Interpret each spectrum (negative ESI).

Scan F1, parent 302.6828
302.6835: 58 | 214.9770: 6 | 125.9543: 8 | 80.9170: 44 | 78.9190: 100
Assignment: Reads as inorganic or metal-containing ion. Retention time: 6.2 min. CE 77.

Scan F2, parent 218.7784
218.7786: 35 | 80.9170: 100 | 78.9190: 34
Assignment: Reads as inorganic or metal-containing ion. Retention time: 6.2 min. CE 77.

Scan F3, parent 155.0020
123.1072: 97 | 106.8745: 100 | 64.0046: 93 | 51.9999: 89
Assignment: Best ion formula, uncertain: C3H7O5S-. Much of the strong signal is not assigned to this ion. Retention time: 6.5 min. CE 77.

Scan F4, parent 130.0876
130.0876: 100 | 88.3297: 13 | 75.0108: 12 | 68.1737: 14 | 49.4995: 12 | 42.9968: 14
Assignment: Best ion formula, uncertain: C6H12NO2-. A better scan would help confirm this. Retention time: 6.8 min. CE 77.

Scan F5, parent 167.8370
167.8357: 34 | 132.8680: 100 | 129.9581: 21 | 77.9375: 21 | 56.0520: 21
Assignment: Reads as inorganic or metal-containing ion. Retention time: 7.0 min. CE 77.

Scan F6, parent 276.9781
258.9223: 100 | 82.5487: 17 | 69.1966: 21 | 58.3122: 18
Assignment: Reads as inorganic or metal-containing ion. A better scan would help confirm this. Retention time: 7.4 min. CE 77.

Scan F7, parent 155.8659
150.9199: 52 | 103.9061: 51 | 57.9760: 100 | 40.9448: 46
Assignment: Reads as inorganic or metal-containing ion. The spectrum may be mixed. Retention time: 8.0 min. CE 77.

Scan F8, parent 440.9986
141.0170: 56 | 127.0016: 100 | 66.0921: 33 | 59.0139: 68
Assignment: Reads as salt cluster ion (C10H12O10F3Na4-). A better scan would help confirm this. Retention time: 8.9 min. CE 77.

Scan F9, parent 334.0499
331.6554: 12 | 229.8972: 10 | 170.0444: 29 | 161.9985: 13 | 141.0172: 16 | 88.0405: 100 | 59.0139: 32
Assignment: Formula: undetermined. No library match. Retention time: 9.0 min. CE 77.

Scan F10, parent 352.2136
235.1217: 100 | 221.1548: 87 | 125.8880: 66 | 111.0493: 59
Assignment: Best ion formula, uncertain: C19H30NO5-. A better scan would help confirm this. Retention time: 9.4 min. CE 77.
Fragment ions: 235.1217: C13H17NO3-•; 221.1548: C14H21O2-

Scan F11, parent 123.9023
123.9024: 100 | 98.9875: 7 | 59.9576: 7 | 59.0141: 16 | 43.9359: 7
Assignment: Reads as inorganic or metal-containing ion. Retention time: 10.0 min. CE 77.

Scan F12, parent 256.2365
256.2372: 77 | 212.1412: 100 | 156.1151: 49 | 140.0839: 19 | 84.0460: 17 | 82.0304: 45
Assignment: Best ion formula, uncertain: C16H31O2-. What was isolated is the M+1 isotope of that ion. The spectrum may be mixed. Retention time: 10.6 min. CE 77.

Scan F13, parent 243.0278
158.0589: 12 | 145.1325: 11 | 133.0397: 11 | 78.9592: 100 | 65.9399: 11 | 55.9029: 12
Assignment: Ion C6H12O8P-, likely [M-H]- of C6H13O8P; structure open. Retention time: 10.8 min. CE 77.
Possible structures for C6H13O8P [M-H]- (probability): 27% beta-fucose 1-phosphate, CC1OC(OP(=O)(O)O)C(O)C(O)C1O; 73% not listed
Fragment ions: 78.9592: O3P-

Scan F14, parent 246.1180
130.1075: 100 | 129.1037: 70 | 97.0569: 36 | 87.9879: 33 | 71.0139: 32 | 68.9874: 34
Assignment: Composition C10H17N2O5-; not identified further. What was isolated is the M+1 isotope of that ion. Retention time: 11.0 min. CE 77.

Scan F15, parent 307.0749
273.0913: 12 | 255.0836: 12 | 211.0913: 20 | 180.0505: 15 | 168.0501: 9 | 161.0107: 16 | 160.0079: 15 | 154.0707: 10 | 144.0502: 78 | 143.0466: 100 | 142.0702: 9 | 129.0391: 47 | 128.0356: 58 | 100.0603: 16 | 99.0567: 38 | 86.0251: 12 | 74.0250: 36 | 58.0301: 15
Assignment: Formula: undetermined. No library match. The spectrum may be mixed. Retention time: 11.3 min. CE 77.

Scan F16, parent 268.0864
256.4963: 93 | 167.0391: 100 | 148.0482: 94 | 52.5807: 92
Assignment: Best ion formula, uncertain: C9H18NO6S-. A better scan would help confirm this. Much of the strong signal is not assigned to this ion. Retention time: 11.3 min. CE 77.

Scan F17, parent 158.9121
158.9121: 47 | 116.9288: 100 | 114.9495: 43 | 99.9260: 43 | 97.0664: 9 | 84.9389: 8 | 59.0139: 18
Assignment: Reads as inorganic or metal-containing ion. The spectrum may be mixed. Retention time: 11.3 min. CE 77.

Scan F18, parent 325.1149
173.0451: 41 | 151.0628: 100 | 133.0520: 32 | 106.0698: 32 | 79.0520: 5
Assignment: Formula: undetermined. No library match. Retention time: 11.5 min. CE 77.

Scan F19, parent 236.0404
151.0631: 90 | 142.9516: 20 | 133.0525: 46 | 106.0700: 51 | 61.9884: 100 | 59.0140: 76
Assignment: Formula: undetermined. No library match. Retention time: 11.6 min. CE 77.

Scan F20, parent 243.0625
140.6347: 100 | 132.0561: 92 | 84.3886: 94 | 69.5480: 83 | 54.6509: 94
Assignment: Composition C9H11N2O6-; not identified further. A better scan would help confirm this. Much of the strong signal is not assigned to this ion. Retention time: 11.8 min. CE 77.

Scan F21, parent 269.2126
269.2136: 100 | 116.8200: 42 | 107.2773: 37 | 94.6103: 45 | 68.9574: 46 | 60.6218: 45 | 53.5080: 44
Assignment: Composition C16H29O3-; not identified further. Possibly formed in the source. Much of the strong signal is not assigned to this ion. Retention time: 11.9 min. CE 77.

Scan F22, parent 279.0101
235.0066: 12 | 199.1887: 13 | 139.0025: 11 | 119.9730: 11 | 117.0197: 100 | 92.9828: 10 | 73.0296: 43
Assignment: Formula candidates: C7H7N2O10- (score 0.08, explains 59%). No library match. Retention time: 12.0 min. CE 77.

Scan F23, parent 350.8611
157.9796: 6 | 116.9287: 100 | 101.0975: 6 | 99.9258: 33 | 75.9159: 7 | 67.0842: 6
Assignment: Reads as inorganic or metal-containing ion. Retention time: 12.7 min. CE 77.

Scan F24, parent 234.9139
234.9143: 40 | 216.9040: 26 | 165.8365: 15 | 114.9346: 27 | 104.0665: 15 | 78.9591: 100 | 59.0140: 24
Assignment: Reads as inorganic or metal-containing ion. Retention time: 12.7 min. CE 77.

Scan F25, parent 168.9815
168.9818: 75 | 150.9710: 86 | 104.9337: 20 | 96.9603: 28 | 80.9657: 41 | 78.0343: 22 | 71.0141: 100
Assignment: [M-H]- of C3H6O6S, probably 3-sulfolactic acid, O=C(O)C(O)CS(=O)(=O)O. Retention time: 12.7 min. CE 77.
Possible structures for C3H6O6S [M-H]- (probability): 75% 3-sulfolactic acid, O=C(O)C(O)CS(=O)(=O)O; 25% not listed
Fragment ions: 168.9818: precursor; 150.9710: C3H3O5S- (H2O lost); 96.9603: HO4S- (C3H4O2 lost); 80.9657: HO3S- (C3H4O3 lost); 71.0141: C3H3O2- (H2O4S lost)

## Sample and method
Source: Escherichia coli
Instrument: Thermo Orbitrap Exploris 240
Dose: 4x MIC
Material: bacterial cell pellet
Strain: clinical isolate
Time: 4 h
Project: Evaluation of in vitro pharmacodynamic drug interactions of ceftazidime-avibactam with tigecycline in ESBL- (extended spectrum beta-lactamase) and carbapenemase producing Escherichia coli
